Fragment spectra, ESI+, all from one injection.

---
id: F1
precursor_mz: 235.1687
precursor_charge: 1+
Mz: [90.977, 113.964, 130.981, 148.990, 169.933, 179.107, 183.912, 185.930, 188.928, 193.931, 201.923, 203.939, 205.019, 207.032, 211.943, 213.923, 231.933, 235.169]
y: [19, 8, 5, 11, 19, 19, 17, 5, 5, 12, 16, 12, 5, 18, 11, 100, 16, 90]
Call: Tentative composition C15H23O2+. The call may need more than this one scan. Some main peaks are unassigned, so the spectrum may be mixed. Elutes at 0.8 min.

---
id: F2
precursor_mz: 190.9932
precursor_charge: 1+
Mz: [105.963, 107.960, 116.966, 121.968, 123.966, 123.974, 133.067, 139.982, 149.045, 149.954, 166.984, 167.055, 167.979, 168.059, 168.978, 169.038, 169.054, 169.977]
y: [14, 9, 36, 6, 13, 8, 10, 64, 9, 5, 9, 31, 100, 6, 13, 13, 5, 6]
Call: Reads as inorganic or metal-containing ion. Confidence 0.80. Elutes at 0.8 min.

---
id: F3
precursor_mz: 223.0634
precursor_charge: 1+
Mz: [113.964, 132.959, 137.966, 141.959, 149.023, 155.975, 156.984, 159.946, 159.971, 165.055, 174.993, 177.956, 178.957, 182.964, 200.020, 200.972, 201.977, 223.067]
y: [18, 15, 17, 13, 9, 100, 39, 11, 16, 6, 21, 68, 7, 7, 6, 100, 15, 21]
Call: Reads as inorganic or metal-containing ion. This scan alone may not settle the call. Confidence 0.78. Elutes at 0.8 min.

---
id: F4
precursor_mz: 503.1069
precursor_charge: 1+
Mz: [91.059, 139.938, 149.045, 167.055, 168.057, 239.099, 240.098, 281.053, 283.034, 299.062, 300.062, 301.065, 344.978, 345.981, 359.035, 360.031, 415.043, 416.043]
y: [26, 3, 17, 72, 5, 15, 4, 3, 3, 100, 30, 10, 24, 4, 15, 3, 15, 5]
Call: Reads as siloxane background ion. Confidence 0.95. Elutes at 0.8 min.

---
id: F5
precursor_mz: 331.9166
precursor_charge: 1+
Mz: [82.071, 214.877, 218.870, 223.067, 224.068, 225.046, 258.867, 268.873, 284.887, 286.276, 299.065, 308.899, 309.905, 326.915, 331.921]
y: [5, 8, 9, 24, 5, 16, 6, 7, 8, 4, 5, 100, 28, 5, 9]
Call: Reads as inorganic or metal-containing ion. Confidence 0.80. Elutes at 0.8 min.

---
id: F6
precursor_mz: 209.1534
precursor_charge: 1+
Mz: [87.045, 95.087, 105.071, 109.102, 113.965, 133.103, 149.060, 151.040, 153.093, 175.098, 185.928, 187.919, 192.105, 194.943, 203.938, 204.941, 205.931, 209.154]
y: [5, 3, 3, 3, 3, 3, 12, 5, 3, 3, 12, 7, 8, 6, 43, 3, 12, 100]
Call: Tentative composition C13H21O2+. The call may need more than this one scan. Elutes at 0.8 min.

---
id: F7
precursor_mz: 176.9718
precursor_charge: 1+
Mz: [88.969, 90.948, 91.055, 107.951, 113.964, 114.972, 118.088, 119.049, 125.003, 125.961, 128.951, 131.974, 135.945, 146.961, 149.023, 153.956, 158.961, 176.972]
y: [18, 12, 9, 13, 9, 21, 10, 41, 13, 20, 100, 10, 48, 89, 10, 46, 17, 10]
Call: Reads as inorganic or metal-containing ion. Confidence 0.80. Elutes at 0.8 min.

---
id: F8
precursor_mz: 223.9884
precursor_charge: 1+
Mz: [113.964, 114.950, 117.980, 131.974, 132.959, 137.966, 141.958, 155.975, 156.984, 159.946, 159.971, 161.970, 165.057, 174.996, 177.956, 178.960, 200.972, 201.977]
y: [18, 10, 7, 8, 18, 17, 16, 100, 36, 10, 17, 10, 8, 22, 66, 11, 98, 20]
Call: Reads as inorganic or metal-containing ion. Confidence 0.80. Elutes at 0.8 min.

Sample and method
Instrument: Q Exactive
Preparation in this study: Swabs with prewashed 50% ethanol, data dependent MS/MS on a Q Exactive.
Run type: pooled QC
Study: MS Group 4 Person 4.1 through 4.4
Repository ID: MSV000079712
